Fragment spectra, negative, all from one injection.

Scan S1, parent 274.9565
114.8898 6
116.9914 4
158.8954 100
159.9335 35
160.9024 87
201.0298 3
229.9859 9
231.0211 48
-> Likely inorganic or metal-containing ion. Confidence 0.65. Eluted at 10.2 min. Energy setting: 35.

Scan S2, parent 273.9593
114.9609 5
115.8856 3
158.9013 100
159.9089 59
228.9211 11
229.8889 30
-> Likely inorganic or metal-containing ion. Confidence 0.80. Eluted at 10.2 min. Energy setting: 35.

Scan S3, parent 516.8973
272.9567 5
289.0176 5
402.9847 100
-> Likely inorganic or metal-containing ion. This scan alone may not settle the call. Confidence 0.78. Eluted at 10.2 min. Energy setting: 35.

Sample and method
Listed for the study as a whole: Petroselinum crispum, blank sample
Mass spectrometer: LTQ-FT (Thermo Fisher Scientific)
Sample metadata: tissue: root; treatment: cultivation shelf grown; organism: Petroselinum crispum
Study: LC-MS analysis of parsley
Accession: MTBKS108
